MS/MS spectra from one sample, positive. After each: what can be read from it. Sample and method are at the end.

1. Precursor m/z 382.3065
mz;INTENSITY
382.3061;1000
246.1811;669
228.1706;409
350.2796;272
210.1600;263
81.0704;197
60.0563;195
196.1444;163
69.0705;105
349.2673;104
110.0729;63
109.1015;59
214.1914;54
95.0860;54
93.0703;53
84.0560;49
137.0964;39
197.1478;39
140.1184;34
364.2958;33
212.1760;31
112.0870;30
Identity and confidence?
Low-mass fragments fit 140.1184 C7H14N3+, 137.0964 C9H13O+, 109.1015 C8H13+, 95.0860 C7H11+, 93.0703 C7H9+, 84.0560 C3H6N3+, 81.0704 C6H9+, 69.0705 C5H9+. No formula scored well. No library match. RT 3.2 min.

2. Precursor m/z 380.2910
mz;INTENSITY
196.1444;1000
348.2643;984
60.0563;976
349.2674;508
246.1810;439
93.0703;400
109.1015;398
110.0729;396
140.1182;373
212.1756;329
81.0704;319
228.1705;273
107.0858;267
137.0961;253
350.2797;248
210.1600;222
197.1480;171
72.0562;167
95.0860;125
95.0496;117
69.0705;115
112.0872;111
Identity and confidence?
Low-mass fragments fit 140.1182 C7H14N3+, 137.0961 C9H13O+, 112.0872 C5H10N3+, 109.1015 C8H13+, 107.0858 C8H11+, 95.0860 C7H11+, 95.0496 C6H7O+, 93.0703 C7H9+, 81.0704 C6H9+, 72.0562 C2H6N3+, 69.0705 C5H9+. No formula scored well. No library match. RT 3.2 min.

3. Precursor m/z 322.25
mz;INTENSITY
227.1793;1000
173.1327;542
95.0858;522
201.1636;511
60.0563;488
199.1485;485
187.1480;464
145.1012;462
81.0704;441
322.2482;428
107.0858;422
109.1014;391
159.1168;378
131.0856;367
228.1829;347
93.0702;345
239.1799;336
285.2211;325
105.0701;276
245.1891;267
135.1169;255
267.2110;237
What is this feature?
Low-mass fragments fit 173.1327 C13H17+, 159.1168 C12H15+, 145.1012 C11H13+, 131.0856 C10H11+, 109.1014 C8H13+, 107.0858 C8H11+, 105.0701 C8H9+, 95.0858 C7H11+, 93.0702 C7H9+, 81.0704 C6H9+. No formula scored well. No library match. RT 3.2 min.

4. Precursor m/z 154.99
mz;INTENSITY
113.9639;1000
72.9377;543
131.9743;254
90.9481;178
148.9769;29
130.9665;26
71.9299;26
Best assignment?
Likely inorganic or metal-containing ion. RT 3.2 min.

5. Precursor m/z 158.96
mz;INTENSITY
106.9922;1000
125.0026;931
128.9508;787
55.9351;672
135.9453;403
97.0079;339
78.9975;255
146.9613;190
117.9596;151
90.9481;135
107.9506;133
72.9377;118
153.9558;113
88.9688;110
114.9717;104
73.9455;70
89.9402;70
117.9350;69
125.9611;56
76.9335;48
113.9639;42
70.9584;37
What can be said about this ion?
Likely inorganic or metal-containing ion. RT 3.2 min.

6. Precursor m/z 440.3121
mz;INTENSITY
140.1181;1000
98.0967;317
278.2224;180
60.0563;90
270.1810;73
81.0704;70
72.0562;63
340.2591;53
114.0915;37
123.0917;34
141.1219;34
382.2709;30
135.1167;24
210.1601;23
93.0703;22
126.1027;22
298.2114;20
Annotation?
Low-mass fragments fit 140.1181 C7H14N3+, 98.0967 C6H12N+, 81.0704 C6H9+, 72.0562 C2H6N3+. No formula scored well. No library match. RT 3.2 min.

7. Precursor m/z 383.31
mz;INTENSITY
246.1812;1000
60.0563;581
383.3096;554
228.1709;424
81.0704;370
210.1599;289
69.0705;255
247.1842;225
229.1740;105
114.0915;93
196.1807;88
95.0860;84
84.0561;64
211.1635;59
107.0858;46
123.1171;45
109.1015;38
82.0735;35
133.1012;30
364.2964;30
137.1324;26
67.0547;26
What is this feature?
C21H40N3O3+; most likely C21H39N3O3 as [M+H]+. No structure assigned. Class: Prenol lipids. What was isolated is the M+1 isotope of that ion. RT 3.2 min.

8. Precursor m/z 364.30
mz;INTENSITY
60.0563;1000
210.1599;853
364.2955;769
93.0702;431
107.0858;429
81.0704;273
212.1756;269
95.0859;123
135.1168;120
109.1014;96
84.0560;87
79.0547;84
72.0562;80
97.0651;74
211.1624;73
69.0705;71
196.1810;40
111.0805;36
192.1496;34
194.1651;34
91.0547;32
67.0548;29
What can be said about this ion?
Low-mass fragments fit 109.1014 C8H13+, 107.0858 C8H11+, 97.0651 C6H9O+, 95.0859 C7H11+, 93.0702 C7H9+, 84.0560 C3H6N3+, 81.0704 C6H9+, 79.0547 C6H7+, 69.0705 C5H9+. No formula scored well. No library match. RT 3.2 min.

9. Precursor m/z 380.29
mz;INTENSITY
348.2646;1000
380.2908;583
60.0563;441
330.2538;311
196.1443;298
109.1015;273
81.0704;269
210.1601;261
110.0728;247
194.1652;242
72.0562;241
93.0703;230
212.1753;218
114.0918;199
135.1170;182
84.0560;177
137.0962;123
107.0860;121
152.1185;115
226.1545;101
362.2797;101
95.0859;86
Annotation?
Low-mass fragments fit 152.1185 C8H14N3+, 137.0962 C9H13O+, 114.0918 C6H12NO+, 109.1015 C8H13+, 107.0860 C8H11+, 95.0859 C7H11+, 93.0703 C7H9+, 84.0560 C3H6N3+, 81.0704 C6H9+. No formula scored well. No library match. RT 3.2 min.

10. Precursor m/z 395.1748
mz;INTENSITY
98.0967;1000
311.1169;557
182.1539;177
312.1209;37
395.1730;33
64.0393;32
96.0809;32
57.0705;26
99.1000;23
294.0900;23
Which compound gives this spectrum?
Low-mass fragments fit 98.0967 C6H12N+. No formula scored well. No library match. RT 3.2 min.

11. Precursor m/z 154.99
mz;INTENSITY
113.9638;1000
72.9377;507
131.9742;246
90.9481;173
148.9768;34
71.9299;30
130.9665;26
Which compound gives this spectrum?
Likely inorganic or metal-containing ion. RT 3.1 min.

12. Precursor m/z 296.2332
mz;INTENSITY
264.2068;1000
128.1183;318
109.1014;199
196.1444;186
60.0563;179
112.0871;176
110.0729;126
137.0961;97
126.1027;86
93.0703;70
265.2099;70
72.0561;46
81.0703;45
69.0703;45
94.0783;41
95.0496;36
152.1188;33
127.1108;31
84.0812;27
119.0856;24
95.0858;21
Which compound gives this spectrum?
Low-mass fragments fit 137.0961 C9H13O+, 128.1183 C6H14N3+, 126.1027 C6H12N3+, 112.0871 C5H10N3+, 109.1014 C8H13+, 93.0703 C7H9+. No formula scored well. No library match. RT 3.1 min.

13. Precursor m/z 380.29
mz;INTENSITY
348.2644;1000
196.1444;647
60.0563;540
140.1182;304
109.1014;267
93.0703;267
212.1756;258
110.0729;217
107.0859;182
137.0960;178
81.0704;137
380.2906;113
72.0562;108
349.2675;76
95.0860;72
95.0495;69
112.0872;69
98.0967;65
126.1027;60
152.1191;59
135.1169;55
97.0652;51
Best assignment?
Low-mass fragments fit 140.1182 C7H14N3+, 137.0960 C9H13O+, 126.1027 C6H12N3+, 112.0872 C5H10N3+, 109.1014 C8H13+, 107.0859 C8H11+, 98.0967 C6H12N+, 97.0652 C6H9O+, 95.0860 C7H11+, 95.0495 C6H7O+, 93.0703 C7H9+, 81.0704 C6H9+, 72.0562 C2H6N3+. No formula scored well. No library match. RT 3.2 min.

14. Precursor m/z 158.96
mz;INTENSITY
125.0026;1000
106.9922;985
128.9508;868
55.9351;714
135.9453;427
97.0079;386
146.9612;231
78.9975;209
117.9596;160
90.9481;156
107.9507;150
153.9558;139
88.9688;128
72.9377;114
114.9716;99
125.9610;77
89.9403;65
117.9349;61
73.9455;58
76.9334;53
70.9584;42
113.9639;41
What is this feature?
Likely inorganic or metal-containing ion. RT 3.1 min.

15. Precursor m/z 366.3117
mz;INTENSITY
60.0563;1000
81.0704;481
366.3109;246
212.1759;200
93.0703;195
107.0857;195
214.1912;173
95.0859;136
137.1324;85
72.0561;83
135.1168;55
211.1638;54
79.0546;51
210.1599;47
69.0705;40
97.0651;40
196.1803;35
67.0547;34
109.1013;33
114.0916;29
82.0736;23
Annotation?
Low-mass fragments fit 137.1324 C10H17+, 107.0857 C8H11+, 95.0859 C7H11+, 93.0703 C7H9+, 81.0704 C6H9+, 79.0546 C6H7+, 72.0561 C2H6N3+. No formula scored well. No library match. RT 3.2 min.

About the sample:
Species: Euphorbiaceae
Acquired on: Q-Exactive Plus
Preparation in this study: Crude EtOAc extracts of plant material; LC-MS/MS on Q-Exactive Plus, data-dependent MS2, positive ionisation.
Extract: ethyl acetate
Material: plant crude extract
Method: Q-Exactive Plus, ddMS2, positive mode
Setting: New Caledonia
Title: New Caledonian Euphorbiaceae part2
